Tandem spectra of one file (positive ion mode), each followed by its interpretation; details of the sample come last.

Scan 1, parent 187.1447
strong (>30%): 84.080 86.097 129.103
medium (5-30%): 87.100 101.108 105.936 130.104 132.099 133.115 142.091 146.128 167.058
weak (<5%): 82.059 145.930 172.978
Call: Likely formula C9H18N2O2 ([M+H]+, ion C9H19N2O2+). It comes off at 79 s.
Annotated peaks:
- m/z 129.103 C6H13N2O+ loss of C3H6O
- m/z 101.108 C5H13N2+ loss of C4H6O2
- m/z 86.097 C5H12N+
- m/z 84.080 C5H10N+

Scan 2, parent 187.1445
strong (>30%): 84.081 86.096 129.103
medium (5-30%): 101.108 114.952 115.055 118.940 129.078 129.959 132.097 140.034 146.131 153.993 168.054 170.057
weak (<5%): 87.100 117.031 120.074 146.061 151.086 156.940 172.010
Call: Likely formula C9H18N2O2 ([M+H]+, ion C9H19N2O2+). This scan alone may not settle the call. It comes off at 81 s.
Annotated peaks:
- m/z 129.103 C6H13N2O+ loss of C3H6O
- m/z 101.108 C5H13N2+ loss of C4H6O2
- m/z 86.096 C5H12N+
- m/z 84.081 C5H10N+

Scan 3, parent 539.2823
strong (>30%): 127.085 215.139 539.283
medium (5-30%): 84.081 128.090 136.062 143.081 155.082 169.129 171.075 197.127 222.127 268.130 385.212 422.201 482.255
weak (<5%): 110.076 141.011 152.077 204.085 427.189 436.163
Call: Likely formula C24H38N6O8 ([M+H]+, ion C24H39N6O8+). This scan alone may not settle the call. It comes off at 81 s.
Ranked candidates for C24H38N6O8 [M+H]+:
- CC(C)C(NC(=O)C1CCCN1C(=O)CNC(=O)C1CC(O)CN1C(=O)C1CCCN1C(=O)CN)C(=O)O (in silico) (0.18)
- not listed (0.82)
Annotated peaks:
- m/z 539.283 precursor
- m/z 427.189 C17H27N6O7+
- m/z 422.201 C19H28N5O6+
- m/z 385.212 C22H29N2O4+
- m/z 222.127 C16H16N+
- m/z 215.139 C10H19N2O3+
- m/z 204.085 C8H14NO5+
- m/z 197.127 C10H17N2O2+
- m/z 155.082 C7H11N2O2+
- m/z 143.081 C6H11N2O2+
- m/z 84.081 C5H10N+

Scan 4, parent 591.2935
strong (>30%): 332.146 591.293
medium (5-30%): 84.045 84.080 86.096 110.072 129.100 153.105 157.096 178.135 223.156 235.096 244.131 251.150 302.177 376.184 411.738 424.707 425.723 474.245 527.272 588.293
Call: Small ions: 86.096 C5H12N+, 84.080 C5H10N+, 84.045 C4H6NO+. Commonly read as 84.080 (lysine or pipecolate immonium), though other structures fit. It comes off at 82 s.

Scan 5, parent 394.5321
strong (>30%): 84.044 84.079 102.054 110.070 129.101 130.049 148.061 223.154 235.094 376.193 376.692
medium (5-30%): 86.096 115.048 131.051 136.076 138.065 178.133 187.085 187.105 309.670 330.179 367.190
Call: Small ions: 136.076 C8H10NO+, 130.049 C5H8NO3+, 102.054 C4H8NO2+, 86.096 C5H12N+, 84.044 C4H6NO+. Commonly read as 136.076 (tyrosine immonium), 86.096 (leucine or isoleucine immonium), 84.044 (glutamate or glutamine fragment), though other structures fit. It comes off at 82 s.

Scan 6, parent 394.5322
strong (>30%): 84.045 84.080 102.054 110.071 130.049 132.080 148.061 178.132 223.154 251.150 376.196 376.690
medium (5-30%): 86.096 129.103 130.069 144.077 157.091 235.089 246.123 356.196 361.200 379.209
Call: Small ions: 132.080 C9H10N+, 129.103 C6H13N2O+, 102.054 C4H8NO2+, 86.096 C5H12N+, 84.080 C5H10N+, 84.045 C4H6NO+. Commonly read as 86.096 (leucine or isoleucine immonium), 84.080 (lysine or pipecolate immonium), 84.045 (glutamate or glutamine fragment), though other structures fit. It comes off at 84 s.

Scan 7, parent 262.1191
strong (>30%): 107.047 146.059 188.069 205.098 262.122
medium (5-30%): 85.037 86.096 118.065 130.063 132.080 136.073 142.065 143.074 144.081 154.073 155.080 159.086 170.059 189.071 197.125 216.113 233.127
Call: Tentatively Glycyl-tryptophan, NCC(=O)NC(Cc1c[nH]c2ccccc12)C(=O)O or a related isomer (C13H15N3O3, [M+H]+). It comes off at 84 s.
Ranked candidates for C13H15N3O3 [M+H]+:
- Glycyl-tryptophan, NCC(=O)NC(Cc1c[nH]c2ccccc12)C(=O)O (0.64)
- not listed (0.36)
Annotated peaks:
- m/z 216.113 C12H14N3O+ loss of CH2O2
- m/z 205.098 C11H13N2O2+ loss of C2H3NO
- m/z 188.069 C11H10NO2+ loss of C2H6N2O
- m/z 170.059 C11H8NO+ loss of C2H8N2O2
- m/z 155.080 C7H11N2O2+
- m/z 146.059 C9H8NO+
- m/z 144.081 C10H10N+
- m/z 142.065 C10H8N+
- m/z 132.080 C9H10N+
- m/z 118.065 C8H8N+
- m/z 107.047 C5H5N3+•
- m/z 86.096 C5H12N+

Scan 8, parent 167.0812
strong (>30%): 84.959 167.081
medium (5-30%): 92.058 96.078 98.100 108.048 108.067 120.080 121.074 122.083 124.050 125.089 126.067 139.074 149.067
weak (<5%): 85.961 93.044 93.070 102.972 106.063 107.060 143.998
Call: Tentative composition C8H11N2O2+. Possibly formed in the source. It comes off at 84 s.

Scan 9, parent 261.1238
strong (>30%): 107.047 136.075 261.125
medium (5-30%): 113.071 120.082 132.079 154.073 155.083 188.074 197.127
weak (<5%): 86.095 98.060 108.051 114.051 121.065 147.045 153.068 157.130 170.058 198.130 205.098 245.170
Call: Tentatively cyclo(tyrosyl-prolyl), O=C1NC(Cc2ccc(O)cc2)C(=O)N2CCCC12 or a related isomer (C14H16N2O3, [M+H]+). This scan alone may not settle the call. It comes off at 86 s.
Ranked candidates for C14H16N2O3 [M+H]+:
- cyclo(tyrosyl-prolyl), O=C1NC(Cc2ccc(O)cc2)C(=O)N2CCCC12 (0.53)
- not listed (0.47)
Annotated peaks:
- m/z 261.125 precursor
- m/z 154.073 C7H10N2O2+•
- m/z 136.075 C8H10NO+
- m/z 132.079 C9H10N+
- m/z 121.065 C8H9O+
- m/z 113.071 C5H9N2O+
- m/z 98.060 C5H8NO+
- m/z 86.095 C5H12N+

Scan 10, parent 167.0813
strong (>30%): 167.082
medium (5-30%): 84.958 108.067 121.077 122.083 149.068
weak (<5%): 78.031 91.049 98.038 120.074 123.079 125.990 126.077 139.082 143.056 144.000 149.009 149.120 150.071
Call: Likely formula C8H10N2O2 ([M+H]+, ion C8H11N2O2+). This scan alone may not settle the call. It comes off at 86 s.
Annotated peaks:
- m/z 167.082 precursor
- m/z 121.077 C7H9N2+ loss of CH2O2
- m/z 108.067 C6H8N2+•
- m/z 91.049 C2H7N2O2+ loss of C6H4

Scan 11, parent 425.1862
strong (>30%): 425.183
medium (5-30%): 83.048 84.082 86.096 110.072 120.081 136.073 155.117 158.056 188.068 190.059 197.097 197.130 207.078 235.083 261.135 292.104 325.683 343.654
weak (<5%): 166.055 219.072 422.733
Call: Small ions: 86.096 C5H12N+. Commonly read as 86.096 (leucine or isoleucine immonium), though other structures fit. It comes off at 86 s.

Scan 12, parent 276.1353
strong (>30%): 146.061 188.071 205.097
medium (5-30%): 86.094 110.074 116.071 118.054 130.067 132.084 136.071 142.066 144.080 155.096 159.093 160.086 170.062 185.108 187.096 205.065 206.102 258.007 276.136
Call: Likely formula C14H17N3O3 ([M+H]+, ion C14H18N3O3+). This scan alone may not settle the call. It comes off at 87 s.
Ranked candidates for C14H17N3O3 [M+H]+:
- Alanyl-tryptophan, CC(N)C(=O)NC(Cc1c[nH]c2ccccc12)C(=O)O (0.37)
- tryptophylalanine, CC(NC(=O)C(N)Cc1c[nH]c2ccccc12)C(=O)O (0.05)
- not listed (0.58)
Annotated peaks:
- m/z 276.136 precursor
- m/z 205.097 C11H13N2O2+ loss of C3H5NO
- m/z 188.071 C11H10NO2+ loss of C3H8N2O
- m/z 160.086 C9H10N3+
- m/z 144.080 C10H10N+
- m/z 142.066 C10H8N+
- m/z 136.071 C3H10N3O3+
- m/z 116.071 C5H10NO2+

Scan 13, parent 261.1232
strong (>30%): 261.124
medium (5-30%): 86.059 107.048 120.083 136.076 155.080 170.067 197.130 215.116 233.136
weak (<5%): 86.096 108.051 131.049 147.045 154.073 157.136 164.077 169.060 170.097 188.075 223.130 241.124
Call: Tentatively cyclo(tyrosyl-prolyl), O=C1NC(Cc2ccc(O)cc2)C(=O)N2CCCC12 or a related isomer (C14H16N2O3, [M+H]+). It comes off at 88 s.
Ranked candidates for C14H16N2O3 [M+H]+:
- cyclo(tyrosyl-prolyl), O=C1NC(Cc2ccc(O)cc2)C(=O)N2CCCC12 (0.57)
- not listed (0.43)
Annotated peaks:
- m/z 261.124 precursor
- m/z 215.116 C13H15N2O+ loss of CH2O2
- m/z 170.097 C12H12N+ loss of C2H5NO3
- m/z 170.067 C7H10N2O3+•
- m/z 169.060 C7H9N2O3+ loss of C7H8
- m/z 155.080 C7H11N2O2+
- m/z 154.073 C7H10N2O2+•
- m/z 136.076 C8H10NO+
- m/z 131.049 C9H7O+
- m/z 107.048 C7H7O+
- m/z 86.096 C5H12N+
- m/z 86.059 C4H8NO+

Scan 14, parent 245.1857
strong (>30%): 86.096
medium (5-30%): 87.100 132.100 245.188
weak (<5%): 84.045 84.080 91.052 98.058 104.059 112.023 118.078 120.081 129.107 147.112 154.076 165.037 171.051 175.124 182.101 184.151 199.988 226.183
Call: Likely formula C12H24N2O3 ([M+H]+, ion C12H25N2O3+). This scan alone may not settle the call. It comes off at 88 s.
Ranked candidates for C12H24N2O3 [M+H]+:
- Leucylleucine, CC(C)CC(N)C(=O)NC(CC(C)C)C(=O)O (0.09)
- H-Leu-Ile-OH, CCC(C)C(NC(=O)C(N)CC(C)C)C(=O)O (0.08)
- H-Ile-Leu-OH, CCC(C)C(N)C(=O)NC(CC(C)C)C(=O)O (0.03)
- not listed (0.80)
Annotated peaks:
- m/z 245.188 precursor
- m/z 86.096 C5H12N+

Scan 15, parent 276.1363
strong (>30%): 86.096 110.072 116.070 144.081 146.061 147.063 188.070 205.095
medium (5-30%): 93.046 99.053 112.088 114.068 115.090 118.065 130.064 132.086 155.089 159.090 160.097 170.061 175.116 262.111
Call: Likely formula C14H17N3O3 ([M+H]+, ion C14H18N3O3+). This scan alone may not settle the call. It comes off at 88 s.
Ranked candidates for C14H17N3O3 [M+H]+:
- Alanyl-tryptophan, CC(N)C(=O)NC(Cc1c[nH]c2ccccc12)C(=O)O (0.33)
- tryptophylalanine, CC(NC(=O)C(N)Cc1c[nH]c2ccccc12)C(=O)O (0.05)
- not listed (0.62)
Annotated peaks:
- m/z 205.095 C11H13N2O2+ loss of C3H5NO
- m/z 188.070 C11H10NO2+ loss of C3H8N2O
- m/z 170.061 C11H8NO+
- m/z 160.097 C7H14NO3+
- m/z 159.090 C10H11N2+
- m/z 144.081 C10H10N+
- m/z 130.064 C9H8N+
- m/z 118.065 C8H8N+
- m/z 116.070 C5H10NO2+
- m/z 112.088 C5H10N3+
- m/z 110.072 C5H8N3+
- m/z 93.046 C5H5N2+
- m/z 86.096 C5H12N+

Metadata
Study organism: Homo sapiens
Mass spectrometer: maXis
Run details: strain: Escherichia coli MS 124-1; method: C18 reverse phase, positive ESI, maXis Impact HD; material: culture supernatant; extract: SPE, 100% methanol elution; setting: aerobic; medium: reinforced clostridial medium
Study: HMP cultures full set
Repository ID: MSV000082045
